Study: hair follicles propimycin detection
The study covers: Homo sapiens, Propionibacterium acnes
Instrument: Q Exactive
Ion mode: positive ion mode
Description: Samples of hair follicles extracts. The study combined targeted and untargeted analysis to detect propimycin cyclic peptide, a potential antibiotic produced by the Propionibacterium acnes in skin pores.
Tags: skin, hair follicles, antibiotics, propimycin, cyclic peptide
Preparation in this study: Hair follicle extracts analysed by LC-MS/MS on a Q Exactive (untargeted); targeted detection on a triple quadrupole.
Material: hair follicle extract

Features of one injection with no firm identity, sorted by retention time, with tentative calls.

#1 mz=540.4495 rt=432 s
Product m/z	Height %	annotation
89.0598	100.0
133.0860	76.3
327.2013	43.1	C14H31O8+
177.1123	20.0
328.2047	8.0
134.0893	5.7
90.0631	4.7
239.1490	4.3	C10H23O6+
283.1750	4.1	C12H27O7+
Assignment: Tentatively CCCCCCCCCCCCCCOCCOCCOCCOCCOCCOCCOCCO or a related isomer (C28H58O8, [M+NH4]+). Likely class: Organooxygen compounds. Estimated probability 0.60.
Structure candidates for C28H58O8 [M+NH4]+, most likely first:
- CCCCCCCCCCCCCCOCCOCCOCCOCCOCCOCCOCCO: 60%
- other: 40%

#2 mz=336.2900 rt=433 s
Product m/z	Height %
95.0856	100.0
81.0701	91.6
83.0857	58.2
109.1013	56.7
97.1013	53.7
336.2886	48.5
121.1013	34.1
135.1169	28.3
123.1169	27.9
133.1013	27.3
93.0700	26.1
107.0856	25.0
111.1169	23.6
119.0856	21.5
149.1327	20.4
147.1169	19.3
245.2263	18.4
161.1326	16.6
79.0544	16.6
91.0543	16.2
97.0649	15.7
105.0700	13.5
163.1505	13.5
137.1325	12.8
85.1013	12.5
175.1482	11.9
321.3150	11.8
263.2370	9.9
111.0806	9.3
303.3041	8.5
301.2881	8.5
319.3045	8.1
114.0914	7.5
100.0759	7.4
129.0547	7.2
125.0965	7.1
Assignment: Precursor loses C3H9NO2 to 245.2263. Ranked ion formulas (unconfirmed): C21H38NO2+ (score 0.85, explains 100%). Top candidate: [M+H]+ of C21H37NO2. Under C21H38NO2+: fragments: 263.2370 C18H31O+, 245.2263 C18H29+, 175.1482 C13H19+, 161.1326 C12H17+, 147.1169 C11H15+, 137.1325 C10H17+, 133.1013 C10H13+, 125.0965 C8H13O+, 119.0856 C9H11+, 114.0914 C6H12NO+, 111.1169 C8H15+, 111.0806 C7H11O+, 109.1013 C8H13+, 107.0856 C8H11+, 105.0700 C8H9+, 100.0759 C5H10NO+, 97.1013 C7H13+, 97.0649 C6H9O+, 95.0856 C7H11+, 93.0700 C7H9+, 91.0543 C7H7+, 85.1013 C6H13+, 83.0857 C6H11+, 81.0701 C6H9+, 79.0544 C6H7+.

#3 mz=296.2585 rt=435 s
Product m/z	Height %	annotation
256.2632	100.0
219.2108	40.9	C16H27+ (loss of C2H7NO2)
237.2212	32.2	C16H29O+ (loss of C2H5NO)
83.0856	27.3	C6H11+
135.1167	25.0
97.1011	23.7	C7H13+
149.1325	22.4
81.0700	21.5	C6H9+
95.0855	20.4	C7H11+
121.1011	19.9
163.1481	15.0	C12H19+
109.1011	14.0	C8H13+
85.1012	13.9	C6H13+
107.0855	13.5	C8H11+
139.1116	12.9	C9H15O+
97.0648	12.2	C6H9O+
153.1273	11.6	C10H17O+
125.0960	11.2	C8H13O+
93.0699	11.1	C7H9+
123.1167	10.2
111.0804	10.0	C7H11O+
255.2316	9.2	C16H31O2+ (loss of C2H3N)
220.2141	9.1
257.2667	8.8
167.1429	8.7	C11H19O+
111.1168	7.9	C8H15+
238.2245	7.0
137.1324	6.8	C10H17+
181.1585	5.9	C12H21O+
115.0753	5.6	C6H11O2+
88.0757	5.5	C4H10NO+
177.1637	4.9	C13H21+
129.0909	4.9	C7H13O2+
143.1065	4.5	C8H15O2+
Assignment: Best ion formula, uncertain: C18H34NO2+. Estimated probability 0.74.

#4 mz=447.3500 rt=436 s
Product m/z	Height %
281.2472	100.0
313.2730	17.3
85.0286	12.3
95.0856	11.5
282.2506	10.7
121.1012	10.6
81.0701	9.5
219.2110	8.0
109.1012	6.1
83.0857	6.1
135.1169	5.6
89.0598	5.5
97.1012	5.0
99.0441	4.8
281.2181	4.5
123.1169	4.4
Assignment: By mass alone: 109.1012 C8H13+, 97.1012 C7H13+, 95.0856 C7H11+, 89.0598 C4H9O2+, 85.0286 C4H5O2+, 83.0857 C6H11+, 81.0701 C6H9+. Ranked ion formulas (unconfirmed): C25H51O4S+ (score 0.19, explains 85%).

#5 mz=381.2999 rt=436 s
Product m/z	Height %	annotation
289.2522	100.0	C20H33O+ (loss of C3H8O3)
271.2418	80.3	C20H31+
121.1012	73.7
81.0701	66.5	C6H9+
95.0856	64.2	C7H11+
135.1169	52.5
93.0700	48.5	C7H9+
109.1012	43.1	C8H13+
107.0856	42.6	C8H11+
131.0856	33.8	C10H11+
145.1013	33.2	C11H13+
119.0856	31.8	C9H11+
79.0544	28.6	C6H7+
205.1953	26.1	C15H25+
133.1013	25.8	C10H13+
290.2556	25.6
149.1326	25.3
159.1170	24.7	C12H15+
173.1326	24.2	C13H17+
83.0857	21.4	C6H11+
272.2452	21.3
105.0700	20.8	C8H9+
123.1168	19.1
97.1012	18.1	C7H13+
191.1794	17.9	C14H23+
91.0543	17.6	C7H7+
149.0962	17.4	C10H13O+
147.1169	15.7	C11H15+
187.1483	13.7	C14H19+
85.0649	13.6	C5H9O+
261.2617	12.8
363.2966	12.2
247.2421	11.7	C18H31+
163.1483	11.3	C12H19+
163.1119	11.1	C11H15O+
175.1483	10.4	C13H19+
Assignment: Ion C23H41O4+, likely [M+H]+ of C23H40O4; structure open. Likely class: Glycerolipids. Estimated probability 0.94.

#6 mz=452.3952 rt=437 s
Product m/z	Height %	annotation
89.0598	100.0
239.1490	74.2	C10H23O6+
133.0860	73.8
85.0286	19.4	C4H5O2+
177.1122	11.0
240.1525	8.5
151.0966	6.7	C6H15O4+
195.1227	5.8	C8H19O5+
134.0893	5.2
90.0630	4.9
Assignment: [M+NH4]+ of C24H50O6; probably CCCCCCCCCCCCCCOCCOCCOCCOCCOCCO or a near isomer. Estimated probability 0.73.
Structure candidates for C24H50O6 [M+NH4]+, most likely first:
- CCCCCCCCCCCCCCOCCOCCOCCOCCOCCO: 73%
- other: 27%

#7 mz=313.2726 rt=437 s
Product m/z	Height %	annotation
313.2729	100.0	precursor
95.0856	31.3	C7H11+
85.1013	26.0	C6H13+
81.0701	18.9	C6H9+
109.1012	16.5	C8H13+
83.0857	16.2	C6H11+
75.0636	11.1
97.1012	9.1	C7H13+
257.2474	7.8	C16H33O2+ (loss of C3H4O)
123.1168	7.4
239.2370	7.0	C16H31O+ (loss of C3H6O2)
137.1324	3.6	C10H17+
96.0889	3.3
103.0753	3.2	C5H11O2+
89.0598	3.1
111.1169	2.9	C8H15+
86.1046	2.1
99.1177	1.9	C7H15+
258.2545	1.9
240.2437	1.7
75.0577	1.7
110.1058	1.5
82.0741	1.3
121.1024	1.3
84.0898	1.3
125.1339	1.3
88.0765	1.3
Assignment: Tentatively the lipid MG 16:0 (C19H38O4, [M+H-H2O]+). Estimated probability 0.52.

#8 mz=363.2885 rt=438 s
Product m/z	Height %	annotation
151.0966	100.0
89.0598	73.2
81.0701	30.7	C6H9+
363.2897	29.6	precursor
95.0856	28.8	C7H11+
93.0699	27.9	C7H9+
121.1012	18.4
107.0856	17.4	C8H11+
79.0545	16.4	C6H7+
109.1012	14.5	C8H13+
133.0859	13.0
135.1169	12.3
83.0857	11.5	C6H11+
129.0546	10.5	C6H9O3+
91.0543	9.7	C7H7+
97.1012	8.2	C7H13+
105.0700	7.7	C8H9+
123.1168	7.6
119.0856	7.1	C9H11+
131.0856	6.8	C10H11+
244.2635	6.7
107.0703	6.4	C4H11O3+
145.1013	6.3	C11H13+
271.2420	6.3	C20H31+ (loss of C3H8O3)
133.1012	5.9	C10H13+
347.3315	5.1
97.0649	4.7	C6H9O+
149.1325	4.6
149.0964	4.0	C10H13O+
Assignment: Best ion formula, uncertain: C23H39O3+. A better scan would help confirm this. Estimated probability 0.76.

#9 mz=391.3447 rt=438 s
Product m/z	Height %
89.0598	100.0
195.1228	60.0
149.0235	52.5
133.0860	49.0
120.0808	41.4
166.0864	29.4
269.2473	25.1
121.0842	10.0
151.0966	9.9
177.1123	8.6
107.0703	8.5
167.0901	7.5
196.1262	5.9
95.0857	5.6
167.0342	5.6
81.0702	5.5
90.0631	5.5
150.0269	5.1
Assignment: By mass alone: 120.0808 C8H10N+, 107.0703 C4H11O3+, 95.0857 C7H11+, 89.0598 C4H9O2+, 81.0702 C6H9+. Commonly read as 120.0808 (phenylalanine immonium), 89.0598 (polyethylene glycol unit), though other structures fit.

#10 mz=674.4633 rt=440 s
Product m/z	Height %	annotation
267.1225	100.0	C14H19O5+
323.1851	91.0	C18H27O5+
415.1753	34.6
527.3004	30.3
163.1117	29.4	C11H15O+
471.2377	27.1
433.1858	21.5	C23H29O8+
324.1884	19.3
268.1258	16.5
489.2483	16.4	C27H37O8+
107.0490	14.6	C7H7O+ hydroxybenzyl
219.1745	14.2	C15H23O+ (piece *Cc1cc(C(C)(C)C)c(O)c(C(C)(C)C)c1)
528.3036	13.1
149.0598	12.1	C9H9O2+
83.0493	11.7	C5H7O+
416.1786	10.0
472.2410	9.7
434.1890	6.2
161.0810	5.6	C7H13O4+
101.0597	5.4	C5H9O2+
545.3104	5.4	C31H45O8+
490.2515	5.3
379.2481	4.3	C22H35O5+
Assignment: Likely CC(C)(C)c1cc(CCC(=O)OCC(CO)(CO)COC(=O)CCc2cc(C(C)(C)C)c(O)c(C(C)(C)C)c2)cc(C(C)(C)C)c1O (C39H60O8, [M+NH4]+). Likely class: Benzene and substituted derivatives. Estimated probability 0.76.
Structure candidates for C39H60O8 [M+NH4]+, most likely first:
- CC(C)(C)c1cc(CCC(=O)OCC(CO)(CO)COC(=O)CCc2cc(C(C)(C)C)c(O)c(C(C)(C)C)c2)cc(C(C)(C)C)c1O: 76%
- other: 24%

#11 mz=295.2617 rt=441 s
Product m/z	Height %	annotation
219.2109	100.0	C16H27+ (loss of C3H8O2)
237.2213	80.9	C16H29O+ (loss of C3H6O)
83.0857	78.9	C6H11+
97.1012	73.6	C7H13+
95.0856	67.4	C7H11+
81.0701	65.4	C6H9+
135.1168	58.8
149.1326	55.6
121.1012	52.8
109.1012	44.7	C8H13+
163.1482	39.7	C12H19+
85.1013	34.4	C6H13+
107.0855	34.2	C8H11+
123.1168	30.8
93.0699	29.3	C7H9+
139.1117	29.3	C9H15O+
97.0648	27.2	C6H9O+
125.0961	26.5	C8H13O+
111.1168	26.2	C8H15+
153.1274	25.4	C10H17O+
255.2317	25.4	C16H31O2+ (loss of C3H4)
256.2629	24.4
111.0805	23.0	C7H11O+
245.2263	22.5	C18H29+ (loss of CH6O2)
167.1431	20.2	C11H19O+
137.1325	18.4	C10H17+
263.2367	16.1	C18H31O+ (loss of CH4O)
181.1587	15.1	C12H21O+
133.1012	14.4	C10H13+
115.0754	12.7	C6H11O2+
129.0910	12.2	C7H13O2+
177.1638	12.1	C13H21+
119.0855	12.1	C9H11+
79.0544	12.1	C6H7+
161.1327	10.4	C12H17+
143.1067	10.2	C8H15O2+
Assignment: Best ion formula, uncertain: C19H35O2+. A better scan would help confirm this. Estimated probability 0.86.

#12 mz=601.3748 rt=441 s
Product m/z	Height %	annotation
267.1225	100.0	C14H19O5+
323.1852	72.8	C18H27O5+
163.1118	52.6	C11H15O+
415.1754	30.7	C23H27O7+
107.0491	28.7	C7H7O+
471.2379	18.7	C27H35O7+
527.3006	18.5	C31H43O7+ (loss of C4H10O)
149.0598	18.4	C9H9O2+
83.0493	18.0	C5H7O+
268.1258	17.4
324.1885	16.0
416.1786	8.8
161.0810	8.3	C7H13O4+
528.3038	8.0
101.0597	7.7	C5H9O2+
219.1746	7.6	C15H23O+
164.1152	7.1
433.1858	6.3	C23H29O8+
472.2413	6.3
159.0806	4.6	C11H11O+
Assignment: Best ion formula, uncertain: C35H53O8+. Estimated probability 0.63.
Structure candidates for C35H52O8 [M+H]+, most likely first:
- CC(C)(C)c1cc(CCC(=O)OCC(CO)(CO)COC(=O)CCc2cc(C(C)(C)C)c(O)c(C(C)(C)C)c2)ccc1O (in silico): 16%
- other: 84%

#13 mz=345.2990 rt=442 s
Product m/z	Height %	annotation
95.0855	100.0	C7H11+
81.0700	70.5	C6H9+
109.1012	66.6	C8H13+
327.2890	53.4	C20H39O3+ (loss of H2O)
83.0856	47.4	C6H11+
97.1012	44.4	C7H13+
123.1168	29.5
328.2924	16.4
111.1168	14.9	C8H15+
85.1012	12.8	C6H13+
137.1325	12.4	C10H17+
235.2419	11.7	C17H31+
96.0888	8.6
151.1482	7.0	C11H19+
110.1045	6.7
271.2628	5.8	C17H35O2+ (loss of C3H6O2)
82.0734	5.4
253.2525	4.8	C17H33O+ (loss of C3H8O3)
89.0597	4.6
98.1044	4.3
165.1639	4.0	C12H21+
Assignment: Tentatively the lipid MG 17:0 (C20H40O4, [M+H]+). A better scan would help confirm this. Estimated probability 0.66.

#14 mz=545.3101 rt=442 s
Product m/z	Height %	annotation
267.1225	100.0	C14H19O5+
163.1118	70.2	C11H15O+ (piece *Cc1ccc(O)c(C(C)(C)C)c1)
323.1851	66.3	C18H27O5+ (piece *CC(CO)(CO)COC(=O)CCc1ccc(O)c(C(C)(C)C)c1)
107.0491	40.1	C7H7O+ hydroxybenzyl
415.1752	25.1	C23H27O7+
149.0598	22.5	C9H9O2+
83.0493	21.2	C5H7O+
268.1257	16.6
471.2376	14.6	C27H35O7+ (loss of C4H10O)
324.1885	14.1
527.3000	12.8	C31H43O7+ (loss of H2O)
161.0810	9.9	C7H13O4+
101.0597	9.2	C5H9O2+
164.1151	8.4
416.1787	7.6
159.0806	6.0	C11H11O+
528.3039	5.7
472.2409	5.3
Assignment: Likely CC(C)(C)c1cc(CCC(=O)OCC(CO)(CO)COC(=O)CCc2ccc(O)c(C(C)(C)C)c2)ccc1O (C31H44O8, [M+H]+). Likely class: Benzene and substituted derivatives. Estimated probability 0.71.
Structure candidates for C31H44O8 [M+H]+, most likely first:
- CC(C)(C)c1cc(CCC(=O)OCC(CO)(CO)COC(=O)CCc2ccc(O)c(C(C)(C)C)c2)ccc1O: 71%
- other: 29%

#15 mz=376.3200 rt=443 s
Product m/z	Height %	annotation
121.0648	100.0	C8H9O+
376.3224	44.4	precursor
138.0914	33.6	C8H12NO+
194.0965	14.8
122.0681	9.4
95.0856	5.5	C7H11+
81.0701	4.4	C6H9+
Assignment: [M+H]+ of C24H41NO2; probably N-[2-(4-hydroxyphenyl)ethyl]hexadecanamide, CCCCCCCCCCCCCCCC(=O)NCCc1ccc(O)cc1 or a near isomer. Likely class: Phenols. Estimated probability 0.82.
Structure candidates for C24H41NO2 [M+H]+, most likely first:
- N-[2-(4-hydroxyphenyl)ethyl]hexadecanamide, CCCCCCCCCCCCCCCC(=O)NCCc1ccc(O)cc1: 47%
- other: 53%

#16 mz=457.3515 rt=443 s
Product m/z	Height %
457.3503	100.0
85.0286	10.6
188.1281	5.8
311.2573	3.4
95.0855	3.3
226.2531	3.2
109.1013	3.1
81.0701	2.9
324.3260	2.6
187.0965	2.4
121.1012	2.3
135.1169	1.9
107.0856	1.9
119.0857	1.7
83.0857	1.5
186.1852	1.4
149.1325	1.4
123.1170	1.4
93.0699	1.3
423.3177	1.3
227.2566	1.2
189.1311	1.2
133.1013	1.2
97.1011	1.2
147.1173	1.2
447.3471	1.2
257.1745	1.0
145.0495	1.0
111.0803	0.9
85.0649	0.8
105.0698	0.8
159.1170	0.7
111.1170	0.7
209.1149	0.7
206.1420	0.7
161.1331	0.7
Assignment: By mass alone: 161.1331 C12H17+, 159.1170 C12H15+, 147.1173 C11H15+, 133.1013 C10H13+, 119.0857 C9H11+, 111.1170 C8H15+, 109.1013 C8H13+, 107.0856 C8H11+, 105.0698 C8H9+, 97.1011 C7H13+, 95.0855 C7H11+, 93.0699 C7H9+, 85.0649 C5H9O+, 85.0286 C4H5O2+, 83.0857 C6H11+, 81.0701 C6H9+.
